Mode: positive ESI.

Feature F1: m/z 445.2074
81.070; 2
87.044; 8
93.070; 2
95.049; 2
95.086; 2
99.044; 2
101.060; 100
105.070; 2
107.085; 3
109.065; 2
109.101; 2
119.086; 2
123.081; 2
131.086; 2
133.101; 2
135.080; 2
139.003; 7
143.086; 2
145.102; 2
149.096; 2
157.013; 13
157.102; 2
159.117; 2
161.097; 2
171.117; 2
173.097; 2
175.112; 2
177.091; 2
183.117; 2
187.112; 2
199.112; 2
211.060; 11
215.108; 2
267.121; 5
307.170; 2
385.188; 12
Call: Tentative composition C21H33O10+. tR 568 s.
Peaks: 87.044 = C4H7O2+; 101.060 = C5H9O2+; 157.013 = C6H5O5+; 211.060 = C10H11O5+

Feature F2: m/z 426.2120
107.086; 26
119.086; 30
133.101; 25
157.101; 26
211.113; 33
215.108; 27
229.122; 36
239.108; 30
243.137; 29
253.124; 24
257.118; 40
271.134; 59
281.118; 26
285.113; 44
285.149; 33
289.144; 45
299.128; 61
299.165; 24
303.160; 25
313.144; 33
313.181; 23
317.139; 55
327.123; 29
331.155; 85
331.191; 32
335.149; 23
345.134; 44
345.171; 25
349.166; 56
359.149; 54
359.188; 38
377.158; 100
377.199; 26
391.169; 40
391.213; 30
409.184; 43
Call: Ion C21H32NO8+, likely [M+NH4]+ of C21H28O8; structure open. tR 523 s.
Peaks: 107.086 = C8H11+; 119.086 = C9H11+; 133.101 = C10H13+; 157.101 = C12H13+; 229.122 = C15H17O2+; 243.137 = C16H19O2+; 281.118 = C18H17O3+; 285.149 = C18H21O3+; 289.144 = C17H21O4+; 299.128 = C18H19O4+; 299.165 = C19H23O3+; 303.160 = C18H23O4+; 313.144 = C19H21O4+; 313.181 = C20H25O3+; 317.139 = C18H21O5+; 327.123 = C19H19O5+ (C2H13NO3 lost); 331.155 = C19H23O5+ (C2H9NO3 lost); 331.191 = C20H27O4+ (CH5NO4 lost); 335.149 = C18H23O6+ (C3H9NO2 lost); 345.134 = C19H21O6+ (C2H11NO2 lost); 345.171 = C20H25O5+ (CH7NO3 lost); 349.166 = C19H25O6+ (C2H7NO2 lost); 359.149 = C20H23O6+ (CH9NO2 lost)

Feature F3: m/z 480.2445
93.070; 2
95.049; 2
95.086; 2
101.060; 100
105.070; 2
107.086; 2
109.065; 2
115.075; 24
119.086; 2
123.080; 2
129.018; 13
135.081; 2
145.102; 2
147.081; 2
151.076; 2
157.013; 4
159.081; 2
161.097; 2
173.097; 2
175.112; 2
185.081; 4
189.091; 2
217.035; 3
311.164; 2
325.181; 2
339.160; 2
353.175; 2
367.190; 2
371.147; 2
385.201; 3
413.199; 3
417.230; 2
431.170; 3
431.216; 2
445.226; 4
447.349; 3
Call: Tentative composition C21H38NO11+. tR 545 s.
Peaks: 101.060 = C5H9O2+; 115.075 = C6H11O2+; 129.018 = C5H5O4+; 157.013 = C6H5O5+; 185.081 = C9H13O4+

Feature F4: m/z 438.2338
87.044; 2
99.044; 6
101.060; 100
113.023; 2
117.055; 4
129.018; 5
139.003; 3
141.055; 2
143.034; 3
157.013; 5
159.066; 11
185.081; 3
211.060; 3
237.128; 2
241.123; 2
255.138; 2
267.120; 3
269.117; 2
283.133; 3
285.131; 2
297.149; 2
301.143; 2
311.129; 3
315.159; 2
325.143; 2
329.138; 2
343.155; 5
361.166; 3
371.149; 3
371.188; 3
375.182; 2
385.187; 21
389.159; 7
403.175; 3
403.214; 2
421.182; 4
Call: Tentative composition C19H36NO10+. tR 500 s.
Peaks: 99.044 = C5H7O2+; 101.060 = C5H9O2+; 129.018 = C5H5O4+; 157.013 = C6H5O5+; 159.066 = C7H11O4+; 385.187 = C19H29O8+ (2 H2O + NH3 lost)

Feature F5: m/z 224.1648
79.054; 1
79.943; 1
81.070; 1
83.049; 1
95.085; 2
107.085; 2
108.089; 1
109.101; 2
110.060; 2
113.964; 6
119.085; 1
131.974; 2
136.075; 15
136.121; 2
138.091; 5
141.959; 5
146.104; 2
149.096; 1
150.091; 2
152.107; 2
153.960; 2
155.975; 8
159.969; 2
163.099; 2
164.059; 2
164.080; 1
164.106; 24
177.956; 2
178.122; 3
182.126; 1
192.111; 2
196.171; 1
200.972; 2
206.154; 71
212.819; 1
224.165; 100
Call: Ion C13H22NO2+, likely [M+H]+ of C13H21NO2; structure open. tR 494 s.
Peaks: 136.075 = C8H10NO+ (C5H12O lost); 138.091 = C8H12NO+ (C5H10O lost); 164.106 = C10H14NO+ (C3H8O lost); 206.154 = C13H20NO+ (H2O lost); 224.165 = C13H22NO2+ precursor

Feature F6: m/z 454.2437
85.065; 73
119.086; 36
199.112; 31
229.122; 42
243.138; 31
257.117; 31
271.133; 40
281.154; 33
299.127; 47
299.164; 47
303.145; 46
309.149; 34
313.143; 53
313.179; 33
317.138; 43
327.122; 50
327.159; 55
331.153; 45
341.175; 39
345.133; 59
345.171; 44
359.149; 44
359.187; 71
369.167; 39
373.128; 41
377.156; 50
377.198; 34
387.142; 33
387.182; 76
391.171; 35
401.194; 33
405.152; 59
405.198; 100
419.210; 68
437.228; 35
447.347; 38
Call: Ion C23H36NO8+, likely [M+NH4]+ of C23H32O8; structure open. tR 520 s.

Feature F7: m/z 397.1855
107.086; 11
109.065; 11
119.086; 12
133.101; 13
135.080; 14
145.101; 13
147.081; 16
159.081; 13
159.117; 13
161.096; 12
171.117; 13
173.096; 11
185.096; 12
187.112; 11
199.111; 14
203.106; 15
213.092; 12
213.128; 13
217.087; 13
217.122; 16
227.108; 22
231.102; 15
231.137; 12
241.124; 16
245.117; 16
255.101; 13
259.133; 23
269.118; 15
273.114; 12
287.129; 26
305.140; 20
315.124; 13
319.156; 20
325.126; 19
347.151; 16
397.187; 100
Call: Ion C20H29O8+, likely [M+H]+ of C20H28O8; structure open. tR 491 s.
Peaks: 107.086 = C8H11+; 109.065 = C7H9O+; 119.086 = C9H11+; 133.101 = C10H13+; 135.080 = C9H11O+; 145.101 = C11H13+; 147.081 = C10H11O+; 159.081 = C11H11O+; 159.117 = C12H15+; 161.096 = C11H13O+; 171.117 = C13H15+; 173.096 = C12H13O+; 185.096 = C13H13O+; 187.112 = C13H15O+; 199.111 = C14H15O+; 203.106 = C13H15O2+; 213.092 = C14H13O2+; 213.128 = C15H17O+; 217.087 = C13H13O3+; 217.122 = C14H17O2+; 231.102 = C14H15O3+; 245.117 = C15H17O3+; 259.133 = C16H19O3+; 269.118 = C17H17O3+; 315.124 = C18H19O5+ (C2H10O3 lost); 397.187 = C20H29O8+ precursor

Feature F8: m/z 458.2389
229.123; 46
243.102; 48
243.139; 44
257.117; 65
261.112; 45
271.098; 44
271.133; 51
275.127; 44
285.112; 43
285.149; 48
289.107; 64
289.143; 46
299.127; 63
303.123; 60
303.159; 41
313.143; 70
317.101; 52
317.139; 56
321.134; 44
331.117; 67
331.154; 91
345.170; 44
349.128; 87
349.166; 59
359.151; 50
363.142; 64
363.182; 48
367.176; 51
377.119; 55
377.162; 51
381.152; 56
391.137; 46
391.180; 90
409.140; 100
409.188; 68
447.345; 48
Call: Probably not a sample metabolite as such: calcium adduct ion, CaC17H39N4O6Na+. tR 491 s.

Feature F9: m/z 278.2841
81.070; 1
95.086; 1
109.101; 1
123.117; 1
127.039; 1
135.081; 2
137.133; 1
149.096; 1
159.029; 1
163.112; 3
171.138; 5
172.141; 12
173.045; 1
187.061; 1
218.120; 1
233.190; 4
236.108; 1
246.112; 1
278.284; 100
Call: Low-mass fragments fit 123.117 C9H15+, 109.101 C8H13+, 95.086 C7H11+, 81.070 C6H9+. No formula scored well. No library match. tR 519 s.

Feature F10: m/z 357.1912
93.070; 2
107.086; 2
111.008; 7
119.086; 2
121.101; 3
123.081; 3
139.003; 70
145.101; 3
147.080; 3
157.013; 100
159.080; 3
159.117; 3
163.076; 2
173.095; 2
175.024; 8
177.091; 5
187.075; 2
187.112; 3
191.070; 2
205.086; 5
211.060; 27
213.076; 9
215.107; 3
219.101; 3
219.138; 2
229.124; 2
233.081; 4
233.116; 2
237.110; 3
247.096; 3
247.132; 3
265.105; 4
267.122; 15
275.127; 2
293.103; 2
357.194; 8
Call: Ion C18H29O7+, likely [M+H]+ of C18H28O7; structure open. tR 495 s.
Peaks: 111.008 = C5H3O3+; 157.013 = C6H5O5+; 175.024 = C6H7O6+; 177.091 = C11H13O2+; 211.060 = C10H11O5+; 213.076 = C10H13O5+; 267.122 = C14H19O5+ (C4H10O2 lost); 357.194 = C18H29O7+ precursor

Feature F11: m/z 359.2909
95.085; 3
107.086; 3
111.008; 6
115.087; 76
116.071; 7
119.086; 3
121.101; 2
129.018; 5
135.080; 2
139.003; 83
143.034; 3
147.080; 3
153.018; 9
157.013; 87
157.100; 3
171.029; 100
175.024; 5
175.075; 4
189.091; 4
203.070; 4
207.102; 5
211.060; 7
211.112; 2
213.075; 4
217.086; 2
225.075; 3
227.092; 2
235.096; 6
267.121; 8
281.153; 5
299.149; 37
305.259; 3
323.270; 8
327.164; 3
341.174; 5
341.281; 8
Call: Ion C19H39N2O4+, likely [M+H]+ of C19H38N2O4; structure open. Much of the strong signal is not assigned to this ion. tR 503 s.

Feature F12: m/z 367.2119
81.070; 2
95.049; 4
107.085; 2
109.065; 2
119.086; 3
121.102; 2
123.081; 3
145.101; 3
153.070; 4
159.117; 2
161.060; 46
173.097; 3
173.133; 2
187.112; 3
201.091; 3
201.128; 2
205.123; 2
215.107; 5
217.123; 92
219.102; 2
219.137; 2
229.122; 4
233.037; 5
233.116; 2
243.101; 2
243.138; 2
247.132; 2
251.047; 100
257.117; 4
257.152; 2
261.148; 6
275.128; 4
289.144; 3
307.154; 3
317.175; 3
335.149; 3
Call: Ion C20H31O6+, likely [M+H]+ of C20H30O6; structure open. tR 545 s.
Peaks: 95.049 = C6H7O+; 153.070 = C12H9+; 161.060 = C10H9O2+; 217.123 = C14H17O2+; 261.148 = C16H21O3+

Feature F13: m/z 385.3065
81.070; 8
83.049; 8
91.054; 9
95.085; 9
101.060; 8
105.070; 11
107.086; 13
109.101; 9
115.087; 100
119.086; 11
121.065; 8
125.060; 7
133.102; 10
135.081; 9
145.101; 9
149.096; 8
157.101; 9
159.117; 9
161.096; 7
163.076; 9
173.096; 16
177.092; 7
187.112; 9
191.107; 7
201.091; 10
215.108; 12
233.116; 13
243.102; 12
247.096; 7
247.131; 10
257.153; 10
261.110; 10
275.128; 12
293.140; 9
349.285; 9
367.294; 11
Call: Tentative composition C21H41N2O4+. tR 532 s.
Peaks: 81.070 = C6H9+; 83.049 = C5H7O+; 91.054 = C7H7+; 95.085 = C7H11+; 101.060 = C5H9O2+; 105.070 = C8H9+; 107.086 = C8H11+; 109.101 = C8H13+; 115.087 = C5H11N2O+; 119.086 = C9H11+; 121.065 = C8H9O+; 125.060 = C7H9O2+; 133.102 = C10H13+; 135.081 = C9H11O+; 145.101 = C11H13+; 149.096 = C10H13O+; 157.101 = C12H13+; 159.117 = C12H15+; 161.096 = C11H13O+; 163.076 = C10H11O2+; 173.096 = C12H13O+; 177.092 = C11H13O2+; 187.112 = C13H15O+; 191.107 = C12H15O2+; 201.091 = C13H13O2+; 349.285 = C21H37N2O2+ (2 H2O lost)

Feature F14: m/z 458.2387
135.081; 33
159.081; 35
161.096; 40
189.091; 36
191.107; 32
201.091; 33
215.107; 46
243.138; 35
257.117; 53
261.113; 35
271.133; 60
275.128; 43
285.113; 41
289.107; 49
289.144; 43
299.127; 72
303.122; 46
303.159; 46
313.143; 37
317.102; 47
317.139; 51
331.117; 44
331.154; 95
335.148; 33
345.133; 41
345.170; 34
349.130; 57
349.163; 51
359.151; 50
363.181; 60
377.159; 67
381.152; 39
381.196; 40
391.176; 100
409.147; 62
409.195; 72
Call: Probably not a sample metabolite as such: calcium adduct ion, CaC17H39N4O6Na+. tR 525 s.

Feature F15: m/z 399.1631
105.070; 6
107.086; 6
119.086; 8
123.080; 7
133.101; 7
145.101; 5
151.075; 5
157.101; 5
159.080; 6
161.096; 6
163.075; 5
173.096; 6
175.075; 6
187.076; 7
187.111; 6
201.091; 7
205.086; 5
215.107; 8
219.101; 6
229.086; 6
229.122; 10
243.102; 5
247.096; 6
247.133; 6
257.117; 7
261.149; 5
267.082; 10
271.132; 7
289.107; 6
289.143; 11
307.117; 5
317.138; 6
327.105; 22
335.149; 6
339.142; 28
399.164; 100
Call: Tentatively CCCCOC(=O)CC(O)(CC(=O)OCCCC)C(=O)OCC(=O)OC or a related isomer (C17H28O9, [M+Na]+). This ion alone may not settle the call. tR 510 s.
Peaks: 105.070 = C8H9+; 107.086 = C8H11+; 119.086 = C9H11+; 123.080 = C8H11O+; 133.101 = C10H13+; 145.101 = C11H13+; 151.075 = C9H11O2+; 157.101 = C12H13+; 159.080 = C11H11O+; 161.096 = C11H13O+; 163.075 = C10H11O2+; 173.096 = C12H13O+; 175.075 = C11H11O2+; 187.076 = C12H11O2+; 187.111 = C13H15O+; 201.091 = C13H13O2+; 205.086 = C12H13O3+; 215.107 = C14H15O2+; 219.101 = C13H15O3+; 229.086 = C14H13O3+; 229.122 = C15H17O2+; 243.102 = C15H15O3+; 247.096 = C14H15O4+; 247.133 = C15H19O3+; 257.117 = C16H17O3+; 261.149 = C16H21O3+; 289.107 = C16H17O5+; 307.117 = C16H19O6+ (CH9NaO3 lost); 327.105 = C13H20NaO8+ (C4H8O lost); 339.142 = C15H24NaO7+ (C2H4O2 lost); 399.164 = C17H28NaO9+ precursor

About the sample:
Source given for the study: Coral reef
Setting: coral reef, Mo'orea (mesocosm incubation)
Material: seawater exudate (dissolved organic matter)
Dataset: IIN - Coral Reef Metabolites Moorea
